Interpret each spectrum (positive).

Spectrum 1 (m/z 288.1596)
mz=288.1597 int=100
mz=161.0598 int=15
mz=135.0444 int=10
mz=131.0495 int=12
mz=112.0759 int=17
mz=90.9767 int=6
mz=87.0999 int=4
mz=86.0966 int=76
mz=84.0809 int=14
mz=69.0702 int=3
[M+H]+ of C17H21NO3; a weak lead is Piperanine, O=C(C=CCCc1ccc2c(c1)OCO2)N1CCCCC1 or something close to it. Likely class: Benzodioxoles. Estimated probability 0.62. Elutes at 279 s.
Assigned peaks: 288.1597: precursor | 161.0598: C10H9O2+ | 135.0444: C8H7O2+ | 131.0495: C9H7O+ | 112.0759: C6H10NO+ | 86.0966: C5H12N+ | 84.0809: C5H10N+ | 69.0702: C5H9+

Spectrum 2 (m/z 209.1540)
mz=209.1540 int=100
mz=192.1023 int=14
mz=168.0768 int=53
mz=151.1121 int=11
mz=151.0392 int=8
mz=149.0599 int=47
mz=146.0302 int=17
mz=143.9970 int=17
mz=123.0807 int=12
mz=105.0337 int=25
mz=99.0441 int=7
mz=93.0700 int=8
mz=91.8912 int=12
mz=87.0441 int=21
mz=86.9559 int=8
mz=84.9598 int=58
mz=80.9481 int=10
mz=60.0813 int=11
Ion formula probably C13H21O2+. This ion alone may not settle the call. Some main peaks are unassigned, so the spectrum may be mixed. Elutes at 280 s.

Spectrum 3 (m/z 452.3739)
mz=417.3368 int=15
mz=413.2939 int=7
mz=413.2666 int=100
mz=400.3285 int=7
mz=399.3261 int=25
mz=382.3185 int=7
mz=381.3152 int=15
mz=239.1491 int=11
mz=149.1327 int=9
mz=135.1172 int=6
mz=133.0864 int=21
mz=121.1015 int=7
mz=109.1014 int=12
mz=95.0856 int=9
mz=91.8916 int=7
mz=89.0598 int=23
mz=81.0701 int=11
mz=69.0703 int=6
Ion formula probably C27H50NO4+. Estimated probability 0.61. Elutes at 280 s.
Assigned peaks: 417.3368: C27H45O3+ loss of H2O + NH3 | 399.3261: C27H43O2+ loss of 2 H2O + NH3 | 381.3152: C27H41O+ loss of H9NO3 | 149.1327: C11H17+ | 135.1172: C10H15+ | 121.1015: C9H13+ | 109.1014: C8H13+ | 95.0856: C7H11+ | 81.0701: C6H9+ | 69.0703: C5H9+

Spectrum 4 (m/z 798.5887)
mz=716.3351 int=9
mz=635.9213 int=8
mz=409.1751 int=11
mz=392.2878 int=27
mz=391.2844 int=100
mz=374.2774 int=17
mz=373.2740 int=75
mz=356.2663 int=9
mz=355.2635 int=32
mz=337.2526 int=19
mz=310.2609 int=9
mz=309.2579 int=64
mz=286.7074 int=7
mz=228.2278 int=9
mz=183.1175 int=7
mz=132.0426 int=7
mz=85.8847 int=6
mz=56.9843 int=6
Tentatively 12-Ketolithocholic acid, CC(CCC(=O)O)C1CCC2C3CCC4CC(O)CCC4(C)C3CC(=O)C12C (C24H38O4, [2M+NH4]+). Likely class: Steroids and steroid derivatives. This ion alone may not settle the call. Estimated probability 0.53. Elutes at 283 s.
Assigned peaks: 409.1751: C20H27NO8+• | 391.2844: C24H39O4+ | 373.2740: C24H37O3+ | 355.2635: C24H35O2+ | 337.2526: C24H33O+ | 309.2579: C23H33+ | 183.1175: C14H15+

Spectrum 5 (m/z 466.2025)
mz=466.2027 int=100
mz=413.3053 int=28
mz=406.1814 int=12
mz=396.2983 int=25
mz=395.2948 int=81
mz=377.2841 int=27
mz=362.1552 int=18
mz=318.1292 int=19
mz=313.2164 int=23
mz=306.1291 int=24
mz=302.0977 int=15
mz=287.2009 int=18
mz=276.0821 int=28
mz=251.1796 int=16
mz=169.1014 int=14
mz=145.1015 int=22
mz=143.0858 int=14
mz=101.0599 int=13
C27H29FNO5+; most likely C27H28FNO5 as [M+H]+. No structure assigned. This scan alone may not settle the call. Estimated probability 0.88. Elutes at 284 s.
Assigned peaks: 466.2027: precursor | 406.1814: C25H25FNO3+ loss of C2H4O2 | 306.1291: C20H17FNO+ | 302.0977: C20H13FNO+ | 276.0821: C18H11FNO+ | 251.1796: C19H23+ | 169.1014: C13H13+ | 145.1015: C11H13+ | 143.0858: C11H11+ | 101.0599: C5H9O2+
Possible structures (probability): CC(C)c1c(C(=O)O)c(-c2ccccc2)c(-c2ccc(F)cc2)n1CCC1CC(O)CC(=O)O1 as [M+H]+ (0.07) | CC(C)n1c(CCC2CC(O)CC(=O)O2)c(-c2ccc(F)cc2)c(-c2ccccc2)c1C(=O)O as [M+H]+ (0.06) | CC(C)c1c2c(c(-c3ccc(F)cc3)n1CCC(O)CC(O)CC(=O)O)-c1ccccc1C2=O as [M+H]+ (in silico) (0.06) | CC(C)c1c(C(=O)O)c(-c2ccccc2)c(-c2ccc(F)cc2)n1CCC(O)CC(O)CC(=O)O as [M+H-H2O]+ (0.03) | not listed (0.78)

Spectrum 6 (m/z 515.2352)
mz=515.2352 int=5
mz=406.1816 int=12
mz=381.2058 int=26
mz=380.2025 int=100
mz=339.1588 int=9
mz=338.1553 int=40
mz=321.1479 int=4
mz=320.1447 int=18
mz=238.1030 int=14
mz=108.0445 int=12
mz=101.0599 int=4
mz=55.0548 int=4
C31H32FN2O4+; most likely C31H31FN2O4 as [M+H]+. No structure assigned. Estimated probability 0.85. Elutes at 284 s.
Assigned peaks: 515.2352: precursor | 238.1030: C16H13FN+ | 108.0445: C6H6NO+ | 101.0599: C5H9O2+ | 55.0548: C4H7+
Possible structures for C31H31FN2O4 [M+H]+ (probability): CC(C)c1c(C(=O)Nc2ccc(O)cc2)c(-c2ccccc2)c(-c2ccc(F)cc2)n1CCCCC(=O)O (in silico) (0.16) | not listed (0.84)

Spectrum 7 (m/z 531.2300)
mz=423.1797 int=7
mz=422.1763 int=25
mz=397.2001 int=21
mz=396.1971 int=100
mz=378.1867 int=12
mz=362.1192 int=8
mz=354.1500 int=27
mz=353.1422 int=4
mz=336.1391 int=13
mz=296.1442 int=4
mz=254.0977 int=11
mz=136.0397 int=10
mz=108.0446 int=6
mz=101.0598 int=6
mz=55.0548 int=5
Fragments with one fitting formula: 108.0446 C6H6NO+, 101.0598 C5H9O2+. Elutes at 287 s.

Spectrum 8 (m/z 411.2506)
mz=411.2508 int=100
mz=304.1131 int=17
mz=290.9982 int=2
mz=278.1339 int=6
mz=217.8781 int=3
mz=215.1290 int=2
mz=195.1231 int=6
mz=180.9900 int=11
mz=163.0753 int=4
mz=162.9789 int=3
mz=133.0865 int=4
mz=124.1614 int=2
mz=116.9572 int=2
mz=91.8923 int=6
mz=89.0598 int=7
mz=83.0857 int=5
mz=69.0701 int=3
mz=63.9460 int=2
The ion is C24H36NaO4+. This ion alone may not settle the call. Elutes at 288 s.

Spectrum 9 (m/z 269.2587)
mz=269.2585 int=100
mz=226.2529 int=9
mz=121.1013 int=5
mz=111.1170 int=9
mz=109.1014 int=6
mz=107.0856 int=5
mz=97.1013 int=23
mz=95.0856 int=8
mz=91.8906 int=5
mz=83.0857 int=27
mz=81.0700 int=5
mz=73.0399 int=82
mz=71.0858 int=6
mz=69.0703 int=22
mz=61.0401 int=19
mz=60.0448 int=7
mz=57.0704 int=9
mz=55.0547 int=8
C16H33N2O+; most likely C16H32N2O as [M+H]+. No structure assigned. Estimated probability 0.80. Elutes at 290 s.
Assigned peaks: 269.2585: precursor | 226.2529: C15H32N+ loss of HNCO | 121.1013: C9H13+ | 111.1170: C8H15+ | 109.1014: C8H13+ | 107.0856: C8H11+ | 97.1013: C7H13+ | 95.0856: C7H11+ | 83.0857: C6H11+ | 81.0700: C6H9+ | 73.0399: C2H5N2O+ | 71.0858: C5H11+ | 69.0703: C5H9+ | 60.0448: C2H6NO+ | 57.0704: C4H9+ | 55.0547: C4H7+

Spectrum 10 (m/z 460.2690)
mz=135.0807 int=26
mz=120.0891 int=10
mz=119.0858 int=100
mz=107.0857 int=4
Ion formula probably C26H38NO6+. This scan alone may not settle the call. Estimated probability 0.67. Elutes at 290 s.
Assigned peaks: 135.0807: C9H11O+ | 119.0858: C9H11+ | 107.0857: C8H11+

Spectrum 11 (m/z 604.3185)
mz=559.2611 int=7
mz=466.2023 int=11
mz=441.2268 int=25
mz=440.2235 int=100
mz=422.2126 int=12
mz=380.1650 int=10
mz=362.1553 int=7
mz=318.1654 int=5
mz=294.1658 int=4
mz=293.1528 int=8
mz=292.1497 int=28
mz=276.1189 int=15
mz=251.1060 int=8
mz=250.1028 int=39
C35H43FN3O5+; most likely C35H39FN2O5 as [M+NH4]+. No structure assigned. Likely class: Pyrroles. Estimated probability 0.90. Elutes at 292 s.
Assigned peaks: 559.2611: C33H36FN2O5+ loss of C2H7N | 466.2023: C27H29FNO5+ | 362.1553: C23H21FNO2+ | 318.1654: C22H21FN+ | 294.1658: C20H21FN+ | 292.1497: C20H19FN+ | 276.1189: C19H15FN+ | 250.1028: C17H13FN+
Possible structures for C35H39FN2O5 [M+NH4]+ (probability): CCOC(=O)CC(O)CC(O)CCn1c(-c2ccc(F)cc2)c(-c2ccccc2)c(C(=O)Nc2ccccc2)c1C(C)C (0.13) | not listed (0.87)

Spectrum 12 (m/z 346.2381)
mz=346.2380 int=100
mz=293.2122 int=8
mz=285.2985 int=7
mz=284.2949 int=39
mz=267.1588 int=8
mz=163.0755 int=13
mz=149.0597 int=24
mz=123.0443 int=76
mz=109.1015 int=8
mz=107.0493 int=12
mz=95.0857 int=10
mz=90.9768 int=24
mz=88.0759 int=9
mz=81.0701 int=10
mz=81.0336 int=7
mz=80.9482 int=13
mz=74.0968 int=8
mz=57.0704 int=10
Ion formula probably C21H32NO3+. Estimated probability 0.58. Elutes at 292 s.
Assigned peaks: 346.2380: precursor | 293.2122: C18H29O3+ loss of C3H3N | 163.0755: C10H11O2+ | 149.0597: C9H9O2+ | 123.0443: C7H7O2+ | 109.1015: C8H13+ | 107.0493: C7H7O+ | 95.0857: C7H11+ | 88.0759: C4H10NO+ | 81.0701: C6H9+ | 81.0336: C5H5O+ | 74.0968: C4H12N+ | 57.0704: C4H9+

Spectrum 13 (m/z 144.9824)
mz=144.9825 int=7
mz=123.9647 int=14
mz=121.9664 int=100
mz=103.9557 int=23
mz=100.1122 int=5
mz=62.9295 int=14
Likely inorganic or metal-containing ion. Estimated probability 0.80. Elutes at 293 s.

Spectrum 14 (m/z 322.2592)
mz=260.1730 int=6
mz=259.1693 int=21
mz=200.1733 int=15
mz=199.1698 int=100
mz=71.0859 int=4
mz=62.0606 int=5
The ion is C16H36NO5+. This scan alone may not settle the call. Some main peaks are unassigned, so the spectrum may be mixed. Elutes at 294 s.

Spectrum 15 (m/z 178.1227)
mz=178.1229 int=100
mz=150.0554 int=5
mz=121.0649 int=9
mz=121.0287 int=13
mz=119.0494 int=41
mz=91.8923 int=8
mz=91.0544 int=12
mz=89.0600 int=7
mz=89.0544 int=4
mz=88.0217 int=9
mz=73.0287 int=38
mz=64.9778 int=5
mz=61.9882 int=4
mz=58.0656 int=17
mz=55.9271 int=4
The ion is C11H16NO+. Elutes at 294 s.

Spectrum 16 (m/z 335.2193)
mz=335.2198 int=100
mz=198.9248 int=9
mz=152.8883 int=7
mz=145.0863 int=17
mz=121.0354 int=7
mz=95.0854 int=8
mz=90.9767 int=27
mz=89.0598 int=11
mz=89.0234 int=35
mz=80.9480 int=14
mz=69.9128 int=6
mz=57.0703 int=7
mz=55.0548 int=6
The ion is C18H32NaO4+. This scan alone may not settle the call. Estimated probability 0.93. Elutes at 295 s.
Assigned peaks: 335.2198: precursor | 145.0863: C7H13O3+ | 95.0854: C7H11+ | 89.0234: C3H5O3+ | 57.0703: C4H9+ | 55.0548: C4H7+

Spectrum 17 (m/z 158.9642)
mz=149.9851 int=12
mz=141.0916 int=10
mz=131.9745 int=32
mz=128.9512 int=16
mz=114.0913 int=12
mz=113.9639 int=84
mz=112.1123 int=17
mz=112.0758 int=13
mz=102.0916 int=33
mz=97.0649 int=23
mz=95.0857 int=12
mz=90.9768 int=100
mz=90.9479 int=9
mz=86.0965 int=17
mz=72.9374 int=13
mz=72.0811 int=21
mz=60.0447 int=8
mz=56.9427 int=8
Likely inorganic or metal-containing ion. This scan alone may not settle the call. Estimated probability 0.78. Elutes at 295 s.

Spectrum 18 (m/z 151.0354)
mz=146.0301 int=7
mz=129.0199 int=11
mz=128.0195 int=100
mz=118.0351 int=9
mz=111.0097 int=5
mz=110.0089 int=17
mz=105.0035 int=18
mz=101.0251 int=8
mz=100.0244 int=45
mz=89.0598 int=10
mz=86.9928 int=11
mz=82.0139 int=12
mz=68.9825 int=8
Likely magnesium adduct ion: MgC5H7N2O2+. Estimated probability 0.79. Elutes at 296 s.

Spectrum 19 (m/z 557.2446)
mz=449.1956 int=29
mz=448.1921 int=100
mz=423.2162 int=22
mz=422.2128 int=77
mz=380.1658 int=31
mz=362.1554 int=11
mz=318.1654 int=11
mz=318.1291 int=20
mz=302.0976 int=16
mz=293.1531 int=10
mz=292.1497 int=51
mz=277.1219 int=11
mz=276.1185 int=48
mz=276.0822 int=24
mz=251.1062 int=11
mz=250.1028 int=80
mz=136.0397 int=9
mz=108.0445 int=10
[M+H]+ of C33H33FN2O5; a weak lead is O-Hydroxyatorvastatin lactone, CC(C)c1c(C(=O)Nc2ccccc2O)c(-c2ccccc2)c(-c2ccc(F)cc2)n1CCC1CC(O)CC(=O)O1 or something close to it. Likely class: Pyrroles. Estimated probability 0.51. Elutes at 300 s.
Assigned peaks: 318.1654: C22H21FN+ | 292.1497: C20H19FN+ | 276.1185: C19H15FN+ | 250.1028: C17H13FN+ | 108.0445: C6H6NO+
Possible structures for C33H33FN2O5 [M+H]+ (probability): O-Hydroxyatorvastatin lactone, CC(C)c1c(C(=O)Nc2ccccc2O)c(-c2ccccc2)c(-c2ccc(F)cc2)n1CCC1CC(O)CC(=O)O1 (0.20) | P-Hydroxyatorvastatin lactone, CC(C)c1c(C(=O)Nc2ccc(O)cc2)c(-c2ccccc2)c(-c2ccc(F)cc2)n1CCC1CC(O)CC(=O)O1 (0.09) | not listed (0.71)

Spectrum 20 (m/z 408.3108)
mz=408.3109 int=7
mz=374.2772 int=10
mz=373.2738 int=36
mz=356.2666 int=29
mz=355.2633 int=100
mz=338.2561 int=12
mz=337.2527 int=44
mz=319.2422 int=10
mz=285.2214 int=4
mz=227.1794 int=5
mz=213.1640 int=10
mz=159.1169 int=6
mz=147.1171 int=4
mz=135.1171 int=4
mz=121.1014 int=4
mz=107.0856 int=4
[M+NH4]+ of C24H38O4; a weak lead is 7alpha-hydroxy-3-oxo-5beta-cholan-24-oate, CC(CCC(=O)O)C1CCC2C3C(O)CC4CC(=O)CCC4(C)C3CCC12C or something close to it. Likely class: Steroids and steroid derivatives. Estimated probability 0.68. Elutes at 300 s.
Assigned peaks: 408.3109: precursor | 373.2738: C24H37O3+ loss of H2O + NH3 | 355.2633: C24H35O2+ loss of 2 H2O + NH3 | 337.2527: C24H33O+ loss of H9NO3 | 319.2422: C24H31+ loss of H11NO4 | 213.1640: C16H21+ | 159.1169: C12H15+ | 147.1171: C11H15+ | 135.1171: C10H15+ | 121.1014: C9H13+ | 107.0856: C8H11+
Possible structures for C24H38O4 [M+NH4]+ (probability): 7alpha-hydroxy-3-oxo-5beta-cholan-24-oate, CC(CCC(=O)O)C1CCC2C3C(O)CC4CC(=O)CCC4(C)C3CCC12C (0.41) | 12alpha-hydroxy-3-oxo-5beta-cholan-24-oate, CC(CCC(=O)O)C1CCC2C3CCC4CC(=O)CCC4(C)C3CC(O)C12C (0.24) | 3beta-Hydroxy-11-oxo-5beta-cholan-24-oic Acid, CC(CCC(=O)O)C1CCC2C3CCC4CC(O)CCC4(C)C3C(=O)CC12C (0.06) | CC(CCC(=O)O)C1CCC2C3CC(=O)C4CC(O)CCC4(C)C3CCC12C (0.05) | not listed (0.24)

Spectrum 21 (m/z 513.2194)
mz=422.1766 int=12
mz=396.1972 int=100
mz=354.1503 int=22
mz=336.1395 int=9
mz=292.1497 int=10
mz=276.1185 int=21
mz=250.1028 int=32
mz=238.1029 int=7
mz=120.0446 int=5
Ion formula probably C31H30FN2O4+. Elutes at 300 s.

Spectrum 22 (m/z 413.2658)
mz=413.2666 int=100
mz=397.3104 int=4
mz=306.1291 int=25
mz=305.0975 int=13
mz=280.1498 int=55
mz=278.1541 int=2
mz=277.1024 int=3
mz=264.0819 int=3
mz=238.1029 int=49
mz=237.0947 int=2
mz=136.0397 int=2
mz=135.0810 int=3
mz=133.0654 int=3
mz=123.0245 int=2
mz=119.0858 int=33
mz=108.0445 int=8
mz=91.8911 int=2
Ion formula probably C24H38NaO4+. This scan alone may not settle the call. Some main peaks are unassigned, so the spectrum may be mixed. Elutes at 301 s.

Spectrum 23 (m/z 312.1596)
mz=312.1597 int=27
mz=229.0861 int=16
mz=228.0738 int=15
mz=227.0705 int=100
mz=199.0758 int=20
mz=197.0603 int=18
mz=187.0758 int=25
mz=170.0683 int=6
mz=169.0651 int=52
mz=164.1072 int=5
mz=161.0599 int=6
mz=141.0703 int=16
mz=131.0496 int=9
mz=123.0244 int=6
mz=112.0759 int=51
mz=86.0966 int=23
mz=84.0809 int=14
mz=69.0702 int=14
Likely Piperettine, O=C(C=CC=CC=Cc1ccc2c(c1)OCO2)N1CCCCC1 (C19H21NO3, [M+H]+). Likely class: Benzodioxoles. Estimated probability 0.71. Elutes at 302 s.
Assigned peaks: 312.1597: precursor | 229.0861: C14H13O3+ (piece *C(=O)C=CC=CC=Cc1ccc2c(c1)OCO2) | 227.0705: C14H11O3+ (piece *C(=O)C=CC=CC=Cc1ccc2c(c1)OCO2) | 199.0758: C13H11O2+ (piece *C=CC=CC=Cc1ccc2c(c1)OCO2) | 197.0603: C13H9O2+ | 187.0758: C12H11O2+ | 169.0651: C12H9O+ | 164.1072: C10H14NO+ (piece *C=CC=CC(=O)N1CCCCC1) | 161.0599: C10H9O2+ | 141.0703: C11H9+ | 131.0496: C9H7O+ | 112.0759: C6H10NO+ (piece *C(=O)N1CCCCC1) | 86.0966: C5H12N+ (piece *N1CCCCC1) | 84.0809: C5H10N+ tetrahydropyridinium (piperidine type) | 69.0702: C5H9+
Possible structures for C19H21NO3 [M+H]+ (probability): Piperettine, O=C(C=CC=CC=Cc1ccc2c(c1)OCO2)N1CCCCC1 (0.71) | not listed (0.29)

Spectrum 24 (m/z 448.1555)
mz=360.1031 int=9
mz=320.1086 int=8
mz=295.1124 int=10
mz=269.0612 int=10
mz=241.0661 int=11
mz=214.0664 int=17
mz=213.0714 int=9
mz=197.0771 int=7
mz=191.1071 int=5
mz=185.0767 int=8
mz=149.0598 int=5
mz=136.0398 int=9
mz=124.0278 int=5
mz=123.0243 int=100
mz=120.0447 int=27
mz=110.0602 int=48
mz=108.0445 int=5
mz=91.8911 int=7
Ion formula probably C26H23FNO5+. Estimated probability 0.72. Elutes at 303 s.
Assigned peaks: 213.0714: C14H10FO+ | 197.0771: C14H10F+ | 185.0767: C13H10F+ | 149.0598: C9H9O2+ | 123.0243: C7H4FO+ | 120.0447: C7H6NO+ | 110.0602: C6H8NO+ | 108.0445: C6H6NO+

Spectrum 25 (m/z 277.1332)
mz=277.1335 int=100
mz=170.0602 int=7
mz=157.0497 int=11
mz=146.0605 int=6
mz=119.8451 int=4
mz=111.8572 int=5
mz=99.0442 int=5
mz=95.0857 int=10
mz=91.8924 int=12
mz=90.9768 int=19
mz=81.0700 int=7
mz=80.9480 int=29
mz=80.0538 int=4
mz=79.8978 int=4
Fragments with one fitting formula: 99.0442 C5H7O2+, 95.0857 C7H11+, 81.0700 C6H9+. Elutes at 307 s.

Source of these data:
Organism: Homo sapiens
MS platform: Q Exactive
Study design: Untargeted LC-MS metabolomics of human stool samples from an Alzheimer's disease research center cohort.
Material: stool
Study: U19 Stanford ADRC Samples
Keywords: metabolomics, stool samples
